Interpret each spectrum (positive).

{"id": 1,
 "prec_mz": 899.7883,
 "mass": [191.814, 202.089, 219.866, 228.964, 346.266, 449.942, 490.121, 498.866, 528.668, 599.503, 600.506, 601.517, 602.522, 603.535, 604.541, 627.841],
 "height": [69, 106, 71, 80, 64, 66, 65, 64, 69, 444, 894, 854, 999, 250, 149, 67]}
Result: Composition C57H104NO6+; not identified further. The selected precursor is its M+1 isotope peak. Retention time: 15.9 min. Collision energy 23.

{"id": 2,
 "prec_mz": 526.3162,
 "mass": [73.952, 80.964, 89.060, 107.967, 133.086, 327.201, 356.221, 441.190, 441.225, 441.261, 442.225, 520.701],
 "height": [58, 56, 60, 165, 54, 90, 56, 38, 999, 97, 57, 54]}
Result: No confident match or formula. Retention time: 16.2 min. Collision energy 23.

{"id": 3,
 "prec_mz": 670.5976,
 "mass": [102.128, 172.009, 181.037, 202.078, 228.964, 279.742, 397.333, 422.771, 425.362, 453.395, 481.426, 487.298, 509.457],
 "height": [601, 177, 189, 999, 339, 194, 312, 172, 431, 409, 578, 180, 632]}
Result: Composition C40H80NO6+; not identified further. Likely class: Glycerolipids. Retention time: 16.3 min. Collision energy 23.
Annotated peaks: 425.362: C26H49O4+; 453.395: C28H53O4+; 481.426: C30H57O4+; 509.457: C32H61O4+

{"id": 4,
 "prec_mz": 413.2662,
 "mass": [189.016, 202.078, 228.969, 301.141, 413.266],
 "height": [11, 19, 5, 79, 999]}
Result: Tentatively Dioctyl Phthalate, CCCCCCCCOC(=O)c1ccccc1C(=O)OCCCCCCCC or a related isomer (C24H38O4, [M+Na]+). Retention time: 16.3 min. Collision energy 23.
Annotated peaks: 189.016: C8H6NaO4+; 301.141: C16H22NaO4+; 413.266: C24H38NaO4+ (precursor)
Structure candidates for C24H38O4 [M+Na]+, most likely first: Dioctyl Phthalate, CCCCCCCCOC(=O)c1ccccc1C(=O)OCCCCCCCC 0.48; Diisooctyl phthalate, CC(C)CCCCCOC(=O)c1ccccc1C(=O)OCCCCCC(C)C 0.12; not listed 0.40

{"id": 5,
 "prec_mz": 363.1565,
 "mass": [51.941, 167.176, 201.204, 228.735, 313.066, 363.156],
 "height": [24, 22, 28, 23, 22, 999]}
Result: Ion formula probably C21H24NaO4+. This ion alone may not settle the call. Retention time: 16.4 min. Collision energy 23.

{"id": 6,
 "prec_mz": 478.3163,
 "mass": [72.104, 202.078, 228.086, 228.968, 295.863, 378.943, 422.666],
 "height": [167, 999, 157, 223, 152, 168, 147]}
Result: Ranked ion formulas (unconfirmed): C27H44NO6+ (40% of fragment height). Retention time: 16.5 min. Collision energy 23.

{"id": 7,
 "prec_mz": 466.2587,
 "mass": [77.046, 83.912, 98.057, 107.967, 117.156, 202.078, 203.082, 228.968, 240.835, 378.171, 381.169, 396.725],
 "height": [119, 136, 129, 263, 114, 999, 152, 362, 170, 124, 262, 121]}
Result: Ranked ion formulas (unconfirmed): C20H40N3O7S+ (61% of fragment height). Retention time: 16.5 min. Collision energy 23.

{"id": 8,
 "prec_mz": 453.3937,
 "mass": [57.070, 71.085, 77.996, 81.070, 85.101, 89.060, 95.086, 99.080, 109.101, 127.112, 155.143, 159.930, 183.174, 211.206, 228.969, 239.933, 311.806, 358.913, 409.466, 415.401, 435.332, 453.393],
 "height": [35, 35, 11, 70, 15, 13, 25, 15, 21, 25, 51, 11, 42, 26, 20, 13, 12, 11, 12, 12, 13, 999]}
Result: Ion formula probably C28H53O4+. Retention time: 16.8 min. Collision energy 23.
Annotated peaks: 57.070: C4H9+; 71.085: C5H11+; 81.070: C6H9+; 85.101: C6H13+; 95.086: C7H11+; 99.080: C6H11O+; 109.101: C8H13+; 127.112: C8H15O+; 155.143: C10H19O+; 183.174: C12H23O+; 211.206: C14H27O+; 453.393: C28H53O4+ (precursor)

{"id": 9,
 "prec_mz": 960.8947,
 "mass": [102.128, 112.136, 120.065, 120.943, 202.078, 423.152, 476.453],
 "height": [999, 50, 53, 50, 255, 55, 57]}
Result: Ion formula probably C61H118NO6+. Retention time: 16.8 min. Collision energy 23.

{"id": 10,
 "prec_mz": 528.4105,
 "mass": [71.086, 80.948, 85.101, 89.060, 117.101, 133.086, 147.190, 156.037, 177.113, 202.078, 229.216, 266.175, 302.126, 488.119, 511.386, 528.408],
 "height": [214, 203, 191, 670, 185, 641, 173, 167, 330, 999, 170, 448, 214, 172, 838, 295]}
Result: Composition C26H58NO9+; not identified further. Retention time: 16.8 min. Collision energy 23.

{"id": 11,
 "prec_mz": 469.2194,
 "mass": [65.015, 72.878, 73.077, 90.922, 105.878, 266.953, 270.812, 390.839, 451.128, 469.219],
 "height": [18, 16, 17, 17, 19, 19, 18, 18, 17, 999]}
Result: Ion formula probably C25H34NaO7+. This scan alone may not settle the call. Retention time: 16.9 min. Collision energy 23.

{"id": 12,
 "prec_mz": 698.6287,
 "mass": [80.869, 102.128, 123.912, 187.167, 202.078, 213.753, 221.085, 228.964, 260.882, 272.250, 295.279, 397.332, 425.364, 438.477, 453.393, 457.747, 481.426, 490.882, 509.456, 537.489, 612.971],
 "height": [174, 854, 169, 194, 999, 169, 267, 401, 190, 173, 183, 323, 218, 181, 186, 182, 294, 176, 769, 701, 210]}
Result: Composition C42H84NO6+; not identified further. Retention time: 17.0 min. Collision energy 23.

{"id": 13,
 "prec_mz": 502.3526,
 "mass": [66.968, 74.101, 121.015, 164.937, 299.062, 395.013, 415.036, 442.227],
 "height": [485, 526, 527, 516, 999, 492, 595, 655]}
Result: Ion formula probably C30H48NO5+. This scan alone may not settle the call. Some main peaks are unassigned, so the spectrum may be mixed. Retention time: 17.4 min. Collision energy 23.

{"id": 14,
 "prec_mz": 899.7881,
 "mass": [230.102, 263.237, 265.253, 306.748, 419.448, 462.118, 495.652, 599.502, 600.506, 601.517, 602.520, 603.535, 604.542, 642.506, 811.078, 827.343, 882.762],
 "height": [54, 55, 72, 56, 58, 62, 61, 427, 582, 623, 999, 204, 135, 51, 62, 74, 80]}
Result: Composition C57H104NO6+; not identified further. The selected precursor is its M+1 isotope peak. Retention time: 17.6 min. Collision energy 23.

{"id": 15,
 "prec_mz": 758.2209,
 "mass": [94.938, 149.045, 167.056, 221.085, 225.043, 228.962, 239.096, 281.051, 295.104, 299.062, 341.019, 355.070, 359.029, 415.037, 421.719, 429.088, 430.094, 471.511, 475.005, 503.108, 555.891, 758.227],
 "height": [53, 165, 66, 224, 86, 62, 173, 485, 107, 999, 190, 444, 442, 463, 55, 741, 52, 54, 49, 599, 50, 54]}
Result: Unknown. Retention time: 17.6 min. Collision energy 23.

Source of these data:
Organism or sample type: Homo sapiens
Mass spectrometer: Thermo Orbitrap Exploris 240
This injection: time: 24 hours post infection; treatment: HCMV infection (TB40/E-GFP); material: cultured fibroblast cells; strain: HFF-hTERT fibroblasts; chromatography: Reversed phase; Phenomenex Kinetex C18 (100 x 2.1mm,2.6um)
Data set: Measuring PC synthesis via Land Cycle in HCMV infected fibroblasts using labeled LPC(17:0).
